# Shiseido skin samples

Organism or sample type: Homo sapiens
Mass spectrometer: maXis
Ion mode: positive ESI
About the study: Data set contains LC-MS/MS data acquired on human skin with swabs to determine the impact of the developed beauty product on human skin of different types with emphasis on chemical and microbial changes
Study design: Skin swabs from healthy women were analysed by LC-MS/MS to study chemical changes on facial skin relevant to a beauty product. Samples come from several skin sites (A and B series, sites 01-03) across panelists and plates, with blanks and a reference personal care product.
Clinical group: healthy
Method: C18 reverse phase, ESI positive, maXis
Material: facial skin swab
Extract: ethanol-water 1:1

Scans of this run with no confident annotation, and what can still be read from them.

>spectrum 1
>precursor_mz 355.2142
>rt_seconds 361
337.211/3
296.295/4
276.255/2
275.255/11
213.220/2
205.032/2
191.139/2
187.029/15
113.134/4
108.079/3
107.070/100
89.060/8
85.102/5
Likely 2-(2-dodecoxyethoxy)ethyl hydrogen sulfate, CCCCCCCCCCCCOCCOCCOS(=O)(=O)O or a close isomer (C16H34O6S, [M+H]+). Class: Organic sulfuric acids and derivatives. Estimated probability 0.73.
Peaks:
  275.255 C16H35O3+ (SO3 lost)
  187.029 C4H11O6S+
  107.070 C4H11O3+
  89.060 C4H9O2+
  85.102 C6H13+
Structure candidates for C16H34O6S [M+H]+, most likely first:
  73% 2-(2-dodecoxyethoxy)ethyl hydrogen sulfate, CCCCCCCCCCCCOCCOCCOS(=O)(=O)O
  27% none of these

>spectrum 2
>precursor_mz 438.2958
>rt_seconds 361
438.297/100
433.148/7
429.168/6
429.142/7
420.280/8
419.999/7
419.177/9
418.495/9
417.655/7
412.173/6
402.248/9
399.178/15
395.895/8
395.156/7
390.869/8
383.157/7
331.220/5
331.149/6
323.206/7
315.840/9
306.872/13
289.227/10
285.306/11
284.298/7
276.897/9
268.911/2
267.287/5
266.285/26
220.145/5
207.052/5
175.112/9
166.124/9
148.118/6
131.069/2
Ion formula C21H45NO6P+; adduct and structure open. A better scan would help confirm this.

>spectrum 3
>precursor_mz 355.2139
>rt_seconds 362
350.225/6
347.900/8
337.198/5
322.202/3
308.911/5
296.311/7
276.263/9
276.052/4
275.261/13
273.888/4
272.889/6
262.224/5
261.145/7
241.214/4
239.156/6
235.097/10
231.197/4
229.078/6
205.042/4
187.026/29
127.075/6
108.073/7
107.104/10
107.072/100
Ion C16H35O6S+, likely [M+H]+ of C16H34O6S; structure open. This ion alone may not settle the call. Estimated probability 0.71.
Peaks:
  275.261 C16H35O3+ (SO3 lost)
  241.214 C15H29O2+
  127.075 C7H11O2+
  107.072 C4H11O3+

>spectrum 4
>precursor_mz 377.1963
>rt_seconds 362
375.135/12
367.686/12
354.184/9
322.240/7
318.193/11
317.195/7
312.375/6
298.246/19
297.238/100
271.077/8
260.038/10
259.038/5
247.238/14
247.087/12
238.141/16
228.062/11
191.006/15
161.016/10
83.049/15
Ion C16H34NaO6S+, likely [M+Na]+ of C16H34O6S; structure open. A better scan would help confirm this. Estimated probability 0.72.
Peaks:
  317.195 C14H30NaO6+ (C2H4S lost)
  297.238 C16H34NaO3+ (SO3 lost)
  83.049 C5H7O+
Structure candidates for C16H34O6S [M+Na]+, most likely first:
  32% 2-(2-dodecoxyethoxy)ethyl hydrogen sulfate, CCCCCCCCCCCCOCCOCCOS(=O)(=O)O
  68% none of these

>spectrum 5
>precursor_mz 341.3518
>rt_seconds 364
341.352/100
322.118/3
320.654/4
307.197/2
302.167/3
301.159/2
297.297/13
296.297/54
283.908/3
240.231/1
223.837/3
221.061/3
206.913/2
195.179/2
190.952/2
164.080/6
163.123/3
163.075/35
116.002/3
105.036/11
Ion C21H45N2O+, likely [M+H]+ of C21H44N2O; structure open.

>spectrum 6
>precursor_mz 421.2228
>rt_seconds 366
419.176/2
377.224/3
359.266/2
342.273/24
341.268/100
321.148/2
Likely 2-[2-(2-dodecoxyethoxy)ethoxy]ethyl hydrogen sulfate, CCCCCCCCCCCCOCCOCCOCCOS(=O)(=O)O or a close isomer (C18H38O7S, [M+Na]+). Estimated probability 0.72.
Peaks:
  341.268 C18H38NaO4+ (SO3 lost)
Structure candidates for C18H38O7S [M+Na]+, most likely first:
  72% 2-[2-(2-dodecoxyethoxy)ethoxy]ethyl hydrogen sulfate, CCCCCCCCCCCCOCCOCCOCCOS(=O)(=O)O
  28% none of these

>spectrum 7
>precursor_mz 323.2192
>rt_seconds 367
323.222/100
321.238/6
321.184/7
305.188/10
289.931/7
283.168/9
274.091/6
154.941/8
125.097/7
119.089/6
Tentative composition C17H32NaO4+. This ion alone may not settle the call.

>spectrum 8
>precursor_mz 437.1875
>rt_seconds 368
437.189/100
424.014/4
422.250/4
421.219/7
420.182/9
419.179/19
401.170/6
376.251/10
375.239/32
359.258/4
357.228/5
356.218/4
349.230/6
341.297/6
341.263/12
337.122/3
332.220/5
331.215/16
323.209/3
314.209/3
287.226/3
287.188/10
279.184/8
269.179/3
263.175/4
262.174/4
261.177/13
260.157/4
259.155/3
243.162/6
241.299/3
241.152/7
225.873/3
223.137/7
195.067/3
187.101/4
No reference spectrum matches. Formula candidates: C19H35O7P2+ 0.24. Precursor loses H2O to 419.179.
